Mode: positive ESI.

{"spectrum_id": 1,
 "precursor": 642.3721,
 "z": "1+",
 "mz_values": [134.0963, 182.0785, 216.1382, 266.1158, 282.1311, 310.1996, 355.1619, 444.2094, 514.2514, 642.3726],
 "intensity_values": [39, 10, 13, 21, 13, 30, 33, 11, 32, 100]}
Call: By mass alone: 134.0963 C9H12N+. Retention 380 s.

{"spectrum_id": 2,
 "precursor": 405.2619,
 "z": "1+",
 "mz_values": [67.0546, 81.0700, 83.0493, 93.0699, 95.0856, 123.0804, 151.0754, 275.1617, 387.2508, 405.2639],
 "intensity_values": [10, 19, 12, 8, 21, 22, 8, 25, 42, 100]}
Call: Losses from the precursor: H2O to 387.2508. By mass alone: 123.0804 C8H11O+, 95.0856 C7H11+, 83.0493 C5H7O+, 81.0700 C6H9+, 67.0546 C5H7+. Ranked ion formulas (unconfirmed): C22H38NaO5+ (97% of fragment height). Retention 381 s.

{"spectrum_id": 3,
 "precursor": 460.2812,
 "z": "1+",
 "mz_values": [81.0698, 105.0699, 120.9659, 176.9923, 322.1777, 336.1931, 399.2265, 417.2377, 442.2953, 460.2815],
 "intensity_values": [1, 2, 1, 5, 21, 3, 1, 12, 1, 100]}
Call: Likely formula C21H44NO6P ([M+Na]+, ion C21H44NNaO6P+). This scan alone may not settle the call. Retention 382 s.

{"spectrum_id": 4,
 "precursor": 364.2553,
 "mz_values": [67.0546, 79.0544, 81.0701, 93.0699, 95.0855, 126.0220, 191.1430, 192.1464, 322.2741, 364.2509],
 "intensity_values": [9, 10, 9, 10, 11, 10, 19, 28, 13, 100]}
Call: Tentative composition C22H35O4+. The selected precursor is its M+1 isotope peak. Retention 384 s.

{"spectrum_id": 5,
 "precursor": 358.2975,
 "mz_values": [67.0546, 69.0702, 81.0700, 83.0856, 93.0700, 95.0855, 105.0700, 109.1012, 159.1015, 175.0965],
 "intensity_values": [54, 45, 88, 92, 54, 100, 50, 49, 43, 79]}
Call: By mass alone: 95.0855 C7H11+, 93.0700 C7H9+, 83.0856 C6H11+, 81.0700 C6H9+, 67.0546 C5H7+. Retention 385 s.

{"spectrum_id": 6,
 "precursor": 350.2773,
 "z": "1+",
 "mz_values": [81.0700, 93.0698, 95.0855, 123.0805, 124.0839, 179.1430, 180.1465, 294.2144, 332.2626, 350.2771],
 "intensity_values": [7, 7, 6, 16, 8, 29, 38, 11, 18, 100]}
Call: Losses from the precursor: C4H8 to 294.2144. Tentative composition C22H37O3+. The selected precursor is its M+1 isotope peak. Retention 385 s.

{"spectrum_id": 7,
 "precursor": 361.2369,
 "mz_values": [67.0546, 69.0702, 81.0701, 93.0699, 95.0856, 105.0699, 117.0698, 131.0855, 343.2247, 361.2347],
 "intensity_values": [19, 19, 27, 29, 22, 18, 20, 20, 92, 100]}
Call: By mass alone: 117.0698 C9H9+, 95.0856 C7H11+, 93.0699 C7H9+, 81.0701 C6H9+, 67.0546 C5H7+. Retention 386 s.

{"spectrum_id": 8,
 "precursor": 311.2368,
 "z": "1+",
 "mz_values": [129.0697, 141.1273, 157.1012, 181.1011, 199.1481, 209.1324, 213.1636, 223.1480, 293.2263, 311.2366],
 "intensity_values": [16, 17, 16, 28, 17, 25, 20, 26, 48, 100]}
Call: Losses from the precursor: H2O to 293.2263. Tentatively the lipid FA 22:6 (C22H32O2, [M+H-H2O]+). Retention 387 s.

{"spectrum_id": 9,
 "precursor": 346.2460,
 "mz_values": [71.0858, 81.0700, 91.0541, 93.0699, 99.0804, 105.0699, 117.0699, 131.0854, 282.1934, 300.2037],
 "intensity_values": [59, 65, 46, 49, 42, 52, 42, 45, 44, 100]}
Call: Losses from the precursor: C2H6O to 300.2037. The ion is C22H33O3+. The selected precursor is its M+1 isotope peak. Retention 393 s.

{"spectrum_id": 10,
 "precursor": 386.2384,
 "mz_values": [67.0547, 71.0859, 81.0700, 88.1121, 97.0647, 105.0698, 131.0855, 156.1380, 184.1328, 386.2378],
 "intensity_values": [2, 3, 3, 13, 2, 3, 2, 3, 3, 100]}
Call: Tentative composition C16H36NO9+. The call may need more than this one scan. Retention 393 s.

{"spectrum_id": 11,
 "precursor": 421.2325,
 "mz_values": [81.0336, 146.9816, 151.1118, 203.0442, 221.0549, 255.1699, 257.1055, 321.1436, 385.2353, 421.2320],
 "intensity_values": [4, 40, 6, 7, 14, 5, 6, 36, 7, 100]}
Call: [M+Na]+ of C18H39O7P, probably Tri(butoxyethyl)phosphate, CCCCOCCOP(=O)(OCCOCCCC)OCCOCCCC. Likely class: Organic phosphoric acids and derivatives. Retention 395 s.
Ranked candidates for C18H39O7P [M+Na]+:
Tri(butoxyethyl)phosphate, CCCCOCCOP(=O)(OCCOCCCC)OCCOCCCC 0.80
tris[2-(2-methylpropoxy)ethyl] phosphate, CC(C)COCCOP(=O)(OCCOCC(C)C)OCCOCC(C)C 0.05
none of these 0.15

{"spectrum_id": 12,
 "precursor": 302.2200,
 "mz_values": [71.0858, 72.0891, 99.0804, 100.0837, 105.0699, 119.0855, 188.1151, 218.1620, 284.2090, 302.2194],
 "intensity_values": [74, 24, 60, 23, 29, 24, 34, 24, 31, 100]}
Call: Losses from the precursor: H2O to 284.2090. The ion is C20H29O2+. The selected precursor is its M+1 isotope peak. Retention 396 s.

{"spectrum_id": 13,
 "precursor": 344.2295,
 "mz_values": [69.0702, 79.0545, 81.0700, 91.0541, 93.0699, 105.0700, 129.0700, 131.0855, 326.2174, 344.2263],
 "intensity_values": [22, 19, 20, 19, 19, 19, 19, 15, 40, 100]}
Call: Tentative composition C22H31O3+. The selected precursor is its M+1 isotope peak. Retention 396 s.

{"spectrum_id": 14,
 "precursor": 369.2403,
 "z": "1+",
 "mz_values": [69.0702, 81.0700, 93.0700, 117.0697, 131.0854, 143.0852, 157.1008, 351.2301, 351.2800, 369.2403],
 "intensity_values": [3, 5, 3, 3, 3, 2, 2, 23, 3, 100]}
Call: Losses from the precursor: H2O to 351.2301. Likely formula C22H34O3 ([M+Na]+, ion C22H34NaO3+). Retention 400 s.

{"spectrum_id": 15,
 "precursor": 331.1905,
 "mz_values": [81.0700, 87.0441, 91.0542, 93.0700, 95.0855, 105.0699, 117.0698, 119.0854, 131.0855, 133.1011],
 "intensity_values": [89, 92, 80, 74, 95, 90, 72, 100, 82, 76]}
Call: The ion is C20H27O4+. This scan alone may not settle the call. Retention 402 s.

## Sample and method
Source given for the study: environmental samples
Acquired on: Q Exactive
Method: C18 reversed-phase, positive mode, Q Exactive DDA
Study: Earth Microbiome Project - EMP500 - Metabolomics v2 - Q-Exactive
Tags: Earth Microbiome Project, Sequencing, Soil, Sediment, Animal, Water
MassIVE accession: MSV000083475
